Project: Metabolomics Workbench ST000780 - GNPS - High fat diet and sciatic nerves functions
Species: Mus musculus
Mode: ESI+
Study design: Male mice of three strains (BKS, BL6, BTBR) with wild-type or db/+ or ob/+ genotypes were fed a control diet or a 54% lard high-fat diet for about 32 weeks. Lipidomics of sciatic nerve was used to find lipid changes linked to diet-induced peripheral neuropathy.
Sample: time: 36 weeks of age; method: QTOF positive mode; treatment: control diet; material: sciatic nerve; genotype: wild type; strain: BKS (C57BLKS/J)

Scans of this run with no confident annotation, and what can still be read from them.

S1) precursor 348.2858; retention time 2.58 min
strong (>30%): 313.2738 348.2868 [precursor]
medium (5-30%): 239.2376 [C16H31O+] 331.2834
weak (<5%): 71.0879 113.0621 331.1892
Best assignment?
A weak lead: NAE 18:1, C20H39NO2, [M+Na]+. This ion alone may not settle the call. (p = 0.52)

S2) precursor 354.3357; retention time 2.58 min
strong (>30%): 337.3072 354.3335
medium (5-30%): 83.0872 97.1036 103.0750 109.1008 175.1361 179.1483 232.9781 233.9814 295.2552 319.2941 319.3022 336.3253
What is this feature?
Losses from the precursor: H2O to 336.3253, H2O + NH3 to 319.3022. Fragments with one fitting formula: 109.1008 C8H13+.

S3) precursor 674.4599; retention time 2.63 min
strong (>30%): 323.1846 [C18H27O5+] 527.2977 545.3090 [C31H45O8+] 674.4586 [precursor]
medium (5-30%): 267.1222 [C14H19O5+] 415.1746 433.1849 [C23H29O8+] 471.2371 489.2472 [C27H37O8+] 583.3621 601.3729 [C35H53O8+ (C4H11N lost)] 639.4194 657.4327 [C39H61O8+ (NH3 lost)]
weak (<5%): 379.2482 [C22H35O5+]
Best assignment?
[M+NH4]+ of C39H60O8, probably CC(C)(C)c1cc(CCC(=O)OCC(CO)(CO)COC(=O)CCc2cc(C(C)(C)C)c(O)c(C(C)(C)C)c2)cc(C(C)(C)C)c1O. Likely class: Benzene and substituted derivatives. (p = 0.71).
Structure candidates for C39H60O8 [M+NH4]+, most likely first: CC(C)(C)c1cc(CCC(=O)OCC(CO)(CO)COC(=O)CCc2cc(C(C)(C)C)c(O)c(C(C)(C)C)c2)cc(C(C)(C)C)c1O (0.71) | not listed (0.29)

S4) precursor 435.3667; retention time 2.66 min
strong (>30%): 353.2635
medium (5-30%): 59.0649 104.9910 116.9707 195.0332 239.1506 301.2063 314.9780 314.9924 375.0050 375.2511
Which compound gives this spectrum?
Composition C24H51O6+; not identified further. A better scan would help confirm this. Some main peaks are unassigned, so the spectrum may be mixed.

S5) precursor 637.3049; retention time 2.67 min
strong (>30%): 581.2408 [C29H43O8P2+ (C4H8 lost)] 637.3021 [precursor]
medium (5-30%): 337.0237 [C11H15O8P2+] 393.0863 [C15H23O8P2+] 525.1793 [C25H35O8P2+]
weak (<5%): 469.1110
Identity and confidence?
Tentative composition C33H51O8P2+. This ion alone may not settle the call. (p = 0.53)

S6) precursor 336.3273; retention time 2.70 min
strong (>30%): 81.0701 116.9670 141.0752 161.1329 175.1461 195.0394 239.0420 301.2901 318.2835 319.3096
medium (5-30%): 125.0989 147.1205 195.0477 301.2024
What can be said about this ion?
Tentative composition C22H42NO+. A better scan would help confirm this.

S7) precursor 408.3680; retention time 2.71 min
strong (>30%): 195.1233 [C8H19O5+] 391.3415 [C22H47O5+ (NH3 lost)] 408.3669 [precursor]
medium (5-30%): 89.0603 133.0858 177.1123
weak (<5%): 151.0960 [C6H15O4+]
Identity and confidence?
[M+NH4]+ of C22H46O5; a weak lead is 2-[2-[2-(2-tetradecoxyethoxy)ethoxy]ethoxy]ethanol, CCCCCCCCCCCCCCOCCOCCOCCOCCO or something close to it. Likely class: Organooxygen compounds. (p = 0.51).
Structure candidates for C22H46O5 [M+NH4]+, most likely first: 2-[2-[2-(2-tetradecoxyethoxy)ethoxy]ethoxy]ethanol, CCCCCCCCCCCCCCOCCOCCOCCOCCO (0.51) | not listed (0.49)

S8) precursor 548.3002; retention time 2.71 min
strong (>30%): 119.0864 [C9H11+] 531.2729 [C33H39O6+ (NH3 lost)]
medium (5-30%): 133.0645 [C9H9O+] 263.1282 [C15H19O4+] 397.2000 [C24H29O5+] 411.1794 [C24H27O6+]
weak (<5%): 548.3002 [precursor]
Which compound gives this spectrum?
C33H42NO6+; most likely C33H38O6 as [M+NH4]+. No structure assigned. (p = 0.90)

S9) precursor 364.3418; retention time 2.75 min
strong (>30%): 151.0963 [C6H15O4+]
medium (5-30%): 89.0608 133.0854 347.3167 [C20H43O4+ (NH3 lost)] 364.3440 [precursor]
Best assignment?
Likely 2-[2-(2-tetradecoxyethoxy)ethoxy]ethanol, CCCCCCCCCCCCCCOCCOCCOCCO or a close isomer (C20H42O4, [M+NH4]+). Likely class: Organooxygen compounds. (p = 0.72).
Structure candidates for C20H42O4 [M+NH4]+, most likely first: 2-[2-(2-tetradecoxyethoxy)ethoxy]ethanol, CCCCCCCCCCCCCCOCCOCCOCCO (0.72) | not listed (0.28)

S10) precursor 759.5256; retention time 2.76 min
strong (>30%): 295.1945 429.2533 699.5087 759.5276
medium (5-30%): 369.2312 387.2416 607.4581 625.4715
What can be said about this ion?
Candidate ion formulas, none certain: C40H76N2O9P+, score 0.09. Losses from the precursor: C2H4O2 to 699.5087.

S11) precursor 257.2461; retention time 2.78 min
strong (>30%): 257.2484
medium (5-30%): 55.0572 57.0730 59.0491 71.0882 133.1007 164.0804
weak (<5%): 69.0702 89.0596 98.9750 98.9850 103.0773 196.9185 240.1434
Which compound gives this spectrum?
C16H33O2+; most likely C16H32O2 as [M+H]+. No structure assigned.

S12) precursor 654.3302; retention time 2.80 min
strong (>30%): 581.2410 [C29H43O8P2+ (C4H11N lost)] 637.3021 [C33H51O8P2+ (NH3 lost)]
medium (5-30%): 525.1796 [C25H35O8P2+] 654.3295 [precursor]
weak (<5%): 393.0855 [C15H23O8P2+]
Best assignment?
Tentatively CC(C)(C)c1ccc(OP2(=O)OCC3(CO2)COP(=O)(Oc2ccc(C(C)(C)C)cc2C(C)(C)C)OC3)c(C(C)(C)C)c1 (C33H50O8P2, [M+NH4]+). (p = 0.63).
Structure candidates for C33H50O8P2 [M+NH4]+, most likely first: CC(C)(C)c1ccc(OP2(=O)OCC3(CO2)COP(=O)(Oc2ccc(C(C)(C)C)cc2C(C)(C)C)OC3)c(C(C)(C)C)c1 (0.63) | not listed (0.37)

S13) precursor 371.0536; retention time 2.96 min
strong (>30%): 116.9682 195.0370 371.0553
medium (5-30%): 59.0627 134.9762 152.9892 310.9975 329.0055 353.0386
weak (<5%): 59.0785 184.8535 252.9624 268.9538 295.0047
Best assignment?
Reads as metal adduct ion. (p = 0.78)

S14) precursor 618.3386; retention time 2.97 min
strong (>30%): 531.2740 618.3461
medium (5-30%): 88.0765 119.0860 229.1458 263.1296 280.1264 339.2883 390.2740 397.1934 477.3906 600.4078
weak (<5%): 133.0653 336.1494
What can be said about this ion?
Fragments with one fitting formula: 119.0860 C9H11+, 88.0765 C4H10NO+.

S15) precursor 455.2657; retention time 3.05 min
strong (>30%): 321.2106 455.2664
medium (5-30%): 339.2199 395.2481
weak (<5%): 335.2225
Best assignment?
Candidate ion formulas, none certain: C21H43O8S+, score 0.26. Losses from the precursor: C2H4O2 to 395.2481.

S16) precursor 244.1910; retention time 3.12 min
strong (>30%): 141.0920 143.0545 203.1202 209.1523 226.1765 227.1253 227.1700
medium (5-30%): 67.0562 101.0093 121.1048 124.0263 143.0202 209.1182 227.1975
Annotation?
Composition C13H26NO3+; not identified further. Some main peaks are unassigned, so the spectrum may be mixed.

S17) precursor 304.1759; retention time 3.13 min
strong (>30%): 113.0602 [C6H9O2+]
medium (5-30%): 69.0348 [C4H5O+] 287.1504 [C14H23O6+ (NH3 lost)] 304.1762 [precursor]
Best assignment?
[M+NH4]+ of C14H22O6; a weak lead is C=C(C)C(=O)OCCOCCOCCOC(=O)C(=C)C or something close to it. Likely class: Carboxylic acids and derivatives. (p = 0.52).
Structure candidates for C14H22O6 [M+NH4]+, most likely first: C=C(C)C(=O)OCCOCCOCCOC(=O)C(=C)C (0.47) | not listed (0.53)

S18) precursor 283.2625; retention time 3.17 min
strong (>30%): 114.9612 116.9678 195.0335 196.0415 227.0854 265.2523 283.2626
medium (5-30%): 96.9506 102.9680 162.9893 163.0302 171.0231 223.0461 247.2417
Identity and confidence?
Composition C18H35O2+; not identified further. Some main peaks are unassigned, so the spectrum may be mixed.

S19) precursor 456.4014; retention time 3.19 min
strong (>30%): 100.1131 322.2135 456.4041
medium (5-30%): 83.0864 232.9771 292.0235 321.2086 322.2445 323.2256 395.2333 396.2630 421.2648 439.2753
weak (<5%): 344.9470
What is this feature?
Fragments with one fitting formula: 100.1131 C6H14N+, 83.0864 C6H11+.

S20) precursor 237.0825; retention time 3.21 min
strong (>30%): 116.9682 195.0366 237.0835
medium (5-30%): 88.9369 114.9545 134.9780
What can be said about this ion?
Likely calcium adduct ion: CaC8H21O3S+. (p = 0.93)

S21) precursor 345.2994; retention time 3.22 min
strong (>30%): 253.2522 [C17H33O+ (C3H8O3 lost)] 327.2900 [C20H39O3+ (H2O lost)] 345.2996 [precursor]
medium (5-30%): 83.0859 [C6H11+] 95.0861 [C7H11+] 229.1077 235.2436 [C17H31+] 271.2666 328.0829
weak (<5%): 57.0727 81.0706 [C6H9+] 109.1021 [C8H13+]
What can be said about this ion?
A weak lead: MG 17:0, C20H40O4, [M+H]+. (p = 0.61)

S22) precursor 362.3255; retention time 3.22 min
strong (>30%): 327.2898 [C20H39O3+ (H2O + NH3 lost)] 345.3006 [C20H41O4+ (NH3 lost)]
medium (5-30%): 71.0869 [C5H11+] 253.2531 [C17H33O+] 271.2652 [C17H35O2+ (C3H9NO2 lost)] 362.3268 [precursor]
weak (<5%): 57.0726 95.0863 [C7H11+]
Identity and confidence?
Probably MG 17:0, C20H40O4, as [M+NH4]+. (p = 0.83)

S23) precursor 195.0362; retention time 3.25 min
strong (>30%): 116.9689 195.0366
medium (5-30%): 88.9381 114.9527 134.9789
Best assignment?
Reads as inorganic or metal-containing ion. (p = 0.80)

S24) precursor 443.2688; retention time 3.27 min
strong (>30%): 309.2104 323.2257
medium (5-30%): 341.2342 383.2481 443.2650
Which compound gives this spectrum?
Candidate ion formulas, none certain: C29H35N2O2+, score 0.14. Losses from the precursor: C2H4O2 to 383.2481.

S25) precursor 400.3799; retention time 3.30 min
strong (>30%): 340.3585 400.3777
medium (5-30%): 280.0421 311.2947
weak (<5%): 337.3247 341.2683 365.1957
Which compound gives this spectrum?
Candidate ion formulas, none certain: C24H50NO3+, score 0.13.

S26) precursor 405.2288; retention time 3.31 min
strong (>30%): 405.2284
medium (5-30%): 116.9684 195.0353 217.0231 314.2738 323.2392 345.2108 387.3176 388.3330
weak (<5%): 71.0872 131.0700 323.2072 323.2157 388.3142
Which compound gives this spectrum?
Losses from the precursor: C2H4O2 to 345.2108.

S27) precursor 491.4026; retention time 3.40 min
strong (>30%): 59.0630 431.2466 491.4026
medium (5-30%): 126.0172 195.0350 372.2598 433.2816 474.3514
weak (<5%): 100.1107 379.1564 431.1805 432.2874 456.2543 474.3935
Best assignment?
Tentative composition C26H55N2O6+. This ion alone may not settle the call.

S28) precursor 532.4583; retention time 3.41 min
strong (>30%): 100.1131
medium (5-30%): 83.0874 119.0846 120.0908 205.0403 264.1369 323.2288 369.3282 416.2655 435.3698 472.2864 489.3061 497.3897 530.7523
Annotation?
Candidate ion formulas, none certain: C30H62NO6+, score 0.15. Fragments with one fitting formula: 100.1131 C6H14N+.

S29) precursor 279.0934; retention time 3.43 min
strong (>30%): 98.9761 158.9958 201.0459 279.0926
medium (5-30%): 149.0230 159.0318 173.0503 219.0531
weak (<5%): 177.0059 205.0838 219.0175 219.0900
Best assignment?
Composition C18H16OP+; not identified further. Some main peaks are unassigned, so the spectrum may be mixed.
